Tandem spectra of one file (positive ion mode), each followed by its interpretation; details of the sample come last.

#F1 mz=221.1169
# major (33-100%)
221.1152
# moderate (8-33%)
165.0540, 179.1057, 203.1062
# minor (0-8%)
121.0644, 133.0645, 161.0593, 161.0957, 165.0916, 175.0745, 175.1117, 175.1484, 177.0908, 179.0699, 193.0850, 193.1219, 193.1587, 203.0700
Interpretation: Ion C13H17O3+, likely [M+H]+ of C13H16O3; structure open. Observed at 0.2 min.
Annotated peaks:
121.0644: C8H9O+
133.0645: C9H9O+ (C4H8O2 lost)
161.0593: C10H9O2+ (C3H8O lost)
161.0957: C11H13O+ (C2H4O2 lost)
165.0540: C9H9O3+ (C4H8 lost)
175.0745: C11H11O2+ (C2H6O lost)
177.0908: C11H13O2+ (C2H4O lost)
179.0699: C10H11O3+ (C3H6 lost)
179.1057: C11H15O2+ (C2H2O lost)
193.0850: C11H13O3+ (C2H4 lost)
193.1219: C12H17O2+ (CO lost)
203.1062: C13H15O2+ (H2O lost)
221.1152: precursor

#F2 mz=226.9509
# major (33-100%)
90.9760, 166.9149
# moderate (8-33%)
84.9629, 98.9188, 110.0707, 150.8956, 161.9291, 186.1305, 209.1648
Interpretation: Likely inorganic or metal-containing ion. Observed at 0.6 min.

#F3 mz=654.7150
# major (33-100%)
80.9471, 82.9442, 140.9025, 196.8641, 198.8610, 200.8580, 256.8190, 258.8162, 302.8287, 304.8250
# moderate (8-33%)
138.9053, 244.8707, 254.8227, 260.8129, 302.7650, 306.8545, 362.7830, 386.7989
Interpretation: Likely inorganic or metal-containing ion. Observed at 0.6 min.

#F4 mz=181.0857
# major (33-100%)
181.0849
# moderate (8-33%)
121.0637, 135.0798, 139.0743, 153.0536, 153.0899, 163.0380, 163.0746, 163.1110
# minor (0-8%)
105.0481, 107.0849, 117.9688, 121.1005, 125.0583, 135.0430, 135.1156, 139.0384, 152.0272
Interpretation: Ion C10H13O3+, likely [M+H]+ of C10H12O3; structure open. Observed at 0.5 min.
Annotated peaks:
107.0849: C8H11+ (C2H2O3 lost)
121.0637: C8H9O+ (C2H4O2 lost)
125.0583: C7H9O2+ (C3H4O lost)
135.0430: C8H7O2+ (C2H6O lost)
135.0798: C9H11O+ (CH2O2 lost)
139.0384: C7H7O3+ (C3H6 lost)
139.0743: C8H11O2+ (C2H2O lost)
153.0536: C8H9O3+ (C2H4 lost)
153.0899: C9H13O2+ (CO lost)
163.0746: C10H11O2+ (H2O lost)
181.0849: precursor

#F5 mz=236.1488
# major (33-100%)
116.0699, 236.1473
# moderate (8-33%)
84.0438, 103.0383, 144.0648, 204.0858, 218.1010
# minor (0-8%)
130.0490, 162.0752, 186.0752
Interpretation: Tentative composition C10H22NO5+. Observed at 0.6 min.
Annotated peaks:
84.0438: C4H6NO+
103.0383: C4H7O3+
116.0699: C5H10NO2+
162.0752: C6H12NO4+ (C4H10O lost)
236.1473: precursor

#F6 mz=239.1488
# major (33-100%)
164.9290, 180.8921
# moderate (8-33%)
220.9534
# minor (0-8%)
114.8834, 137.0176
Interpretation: Tentative composition C10H23O6+. This scan alone may not settle the call. Some main peaks are unassigned, so the spectrum may be mixed. Observed at 0.6 min.

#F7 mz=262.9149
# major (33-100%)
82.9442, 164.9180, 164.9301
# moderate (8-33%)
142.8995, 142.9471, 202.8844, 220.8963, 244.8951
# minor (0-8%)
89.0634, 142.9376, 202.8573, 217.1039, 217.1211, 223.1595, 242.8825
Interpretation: Likely inorganic or metal-containing ion. Observed at 0.6 min.

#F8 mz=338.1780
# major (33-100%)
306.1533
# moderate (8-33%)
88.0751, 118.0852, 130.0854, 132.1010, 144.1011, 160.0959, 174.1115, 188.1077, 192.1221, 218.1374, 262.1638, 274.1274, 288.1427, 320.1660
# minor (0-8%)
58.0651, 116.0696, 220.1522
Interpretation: Losses from the precursor: H2O to 320.1660. By mass alone: 174.1115 C8H16NO3+, 160.0959 C7H14NO3+, 144.1011 C7H14NO2+, 132.1010 C6H14NO2+, 130.0854 C6H12NO2+, 118.0852 C5H12NO2+, 116.0696 C5H10NO2+, 88.0751 C4H10NO+, 58.0651 C3H8N+. Observed at 0.6 min.

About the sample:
Source given for the study: environmental samples
MS platform: LTQ Orbitrap Elite
Sample: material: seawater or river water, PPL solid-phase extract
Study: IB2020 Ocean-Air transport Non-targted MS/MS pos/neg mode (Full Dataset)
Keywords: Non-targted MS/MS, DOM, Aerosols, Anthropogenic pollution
